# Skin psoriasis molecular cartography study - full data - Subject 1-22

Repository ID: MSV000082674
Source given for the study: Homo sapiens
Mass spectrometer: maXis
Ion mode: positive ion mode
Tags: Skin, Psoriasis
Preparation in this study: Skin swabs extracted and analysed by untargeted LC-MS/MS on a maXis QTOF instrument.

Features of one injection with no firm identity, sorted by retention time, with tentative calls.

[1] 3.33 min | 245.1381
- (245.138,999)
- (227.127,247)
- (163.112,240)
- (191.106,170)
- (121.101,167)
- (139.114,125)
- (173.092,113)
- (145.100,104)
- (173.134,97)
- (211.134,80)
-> Composition C12H21O5+; not identified further.

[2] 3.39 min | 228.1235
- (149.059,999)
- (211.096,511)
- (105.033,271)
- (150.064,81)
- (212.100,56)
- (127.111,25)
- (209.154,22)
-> Likely 2-(2-Hydroxyethoxy)ethyl benzoate, O=C(OCCOCCO)c1ccccc1 (C11H14O4, [M+NH4]+).
Ranked candidates for C11H14O4 [M+NH4]+: 2-(2-Hydroxyethoxy)ethyl benzoate, O=C(OCCOCCO)c1ccccc1, p=0.80; something else, p=0.20
Assigned peaks: m/z 105.033 C7H5O+ benzoyl; m/z 149.059 C9H9O2+ (*CCOC(=O)c1ccccc1); m/z 211.096 C11H15O4+

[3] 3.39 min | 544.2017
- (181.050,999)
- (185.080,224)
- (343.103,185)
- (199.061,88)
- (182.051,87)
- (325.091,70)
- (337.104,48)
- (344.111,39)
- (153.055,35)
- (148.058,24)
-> [M+NH4]+ of C24H30O13; a weak lead is COc1cc(C(=O)OCC2OC(Oc3cc(OC)c(OC)c(OC)c3)C(O)C(O)C2O)cc(OC)c1O or something close to it.
Ranked candidates for C24H30O13 [M+NH4]+: COc1cc(C(=O)OCC2OC(Oc3cc(OC)c(OC)c(OC)c3)C(O)C(O)C2O)cc(OC)c1O, p=0.38; something else, p=0.62
Assigned peaks: m/z 181.050 C9H9O4+; m/z 185.080 C9H13O4+; m/z 199.061 C9H11O5+; m/z 325.091 C15H17O8+; m/z 343.103 C15H19O9+

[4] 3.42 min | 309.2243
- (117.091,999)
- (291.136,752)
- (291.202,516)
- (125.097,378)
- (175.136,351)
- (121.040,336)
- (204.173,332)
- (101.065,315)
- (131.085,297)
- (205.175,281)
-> Best ion formula, uncertain: C15H33O6+. This scan alone may not settle the call. Much of the strong signal is not assigned to this ion.

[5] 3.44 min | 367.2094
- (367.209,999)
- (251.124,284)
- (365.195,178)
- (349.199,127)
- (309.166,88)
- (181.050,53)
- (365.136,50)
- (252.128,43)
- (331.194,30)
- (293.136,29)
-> Best ion formula, uncertain: C18H32NaO6+.
Assigned peaks: m/z 181.050 C9H9O4+; m/z 251.124 C12H20NaO4+; m/z 293.136 C14H22NaO5+; m/z 309.166 C15H26NaO5+; m/z 349.199 C18H30NaO5+; m/z 367.209 C18H32NaO6+ (precursor)

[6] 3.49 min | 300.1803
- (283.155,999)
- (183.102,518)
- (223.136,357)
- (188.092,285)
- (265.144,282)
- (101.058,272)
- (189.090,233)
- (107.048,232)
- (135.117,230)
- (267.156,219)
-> Composition C15H26NO5+; not identified further.

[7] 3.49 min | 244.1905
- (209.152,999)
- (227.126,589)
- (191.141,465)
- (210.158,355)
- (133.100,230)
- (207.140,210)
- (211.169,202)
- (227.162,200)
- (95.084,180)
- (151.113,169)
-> Composition C13H26NO3+; not identified further.

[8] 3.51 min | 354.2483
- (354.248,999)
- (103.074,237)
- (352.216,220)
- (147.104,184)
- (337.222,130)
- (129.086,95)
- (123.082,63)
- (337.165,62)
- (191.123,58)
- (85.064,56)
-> Best ion formula, uncertain: C16H36NO7+.
